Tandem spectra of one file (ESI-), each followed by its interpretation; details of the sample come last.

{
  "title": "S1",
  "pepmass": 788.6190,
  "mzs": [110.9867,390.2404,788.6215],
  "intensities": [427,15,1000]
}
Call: Tentative composition C44H87NO8P-. Estimated probability 0.71. Observed at 5.0 min. CE 20.

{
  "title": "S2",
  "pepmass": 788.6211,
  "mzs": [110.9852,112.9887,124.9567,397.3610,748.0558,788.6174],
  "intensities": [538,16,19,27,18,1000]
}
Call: Tentative composition C44H87NO8P-. A better scan would help confirm this. Estimated probability 0.88. Observed at 5.0 min. CE 20.
Peaks: 788.6174 C44H87NO8P- precursor | 110.9852 CH4O4P-

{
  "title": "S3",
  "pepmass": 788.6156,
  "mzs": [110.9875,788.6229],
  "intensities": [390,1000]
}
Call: Tentative composition C44H87NO8P-. A better scan would help confirm this. Estimated probability 0.88. Observed at 5.0 min. CE 20.

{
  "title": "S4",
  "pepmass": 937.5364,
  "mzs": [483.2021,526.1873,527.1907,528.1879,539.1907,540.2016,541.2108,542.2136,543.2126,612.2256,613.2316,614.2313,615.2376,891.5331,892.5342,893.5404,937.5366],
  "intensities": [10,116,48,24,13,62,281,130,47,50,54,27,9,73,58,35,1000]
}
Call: Mass differences fit CO2 to 893.5404, CH2O2 to 891.5331. Observed at 5.2 min. CE 20.

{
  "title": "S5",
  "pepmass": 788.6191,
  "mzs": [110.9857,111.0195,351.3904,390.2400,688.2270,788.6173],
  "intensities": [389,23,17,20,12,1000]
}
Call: Tentative composition C44H87NO8P-. A better scan would help confirm this. Estimated probability 0.89. Observed at 5.0 min. CE 20.
Peaks: 788.6173 C44H87NO8P- precursor | 390.2400 C19H37NO5P- | 110.9857 CH4O4P-

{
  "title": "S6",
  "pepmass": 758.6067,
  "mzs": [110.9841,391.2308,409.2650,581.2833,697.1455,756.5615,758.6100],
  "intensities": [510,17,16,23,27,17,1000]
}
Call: Tentative formulas, best first: C43H85NO7P- 0.82. Observed at 5.0 min. CE 20.

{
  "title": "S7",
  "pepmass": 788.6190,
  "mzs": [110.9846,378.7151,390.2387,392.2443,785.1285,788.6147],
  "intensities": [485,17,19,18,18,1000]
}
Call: Tentative composition C44H87NO8P-. Estimated probability 0.71. Observed at 5.0 min. CE 20.
Peaks: 788.6147 C44H87NO8P- precursor | 110.9846 CH4O4P-

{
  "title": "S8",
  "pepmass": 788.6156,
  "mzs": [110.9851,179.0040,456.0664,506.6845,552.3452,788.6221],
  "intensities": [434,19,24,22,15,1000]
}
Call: Tentative composition C44H87NO8P-. A better scan would help confirm this. Estimated probability 0.88. Observed at 5.0 min. CE 20.
Peaks: 788.6221 C44H87NO8P- precursor | 110.9851 CH4O4P-

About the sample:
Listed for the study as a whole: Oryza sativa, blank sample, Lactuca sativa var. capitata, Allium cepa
MS platform: Waters Xevo G2 Q-Tof
Sample metadata: organism: Corchorus olitorius; growth med: soil (promix and vermiculite); tissue: leaf, stem
Dataset: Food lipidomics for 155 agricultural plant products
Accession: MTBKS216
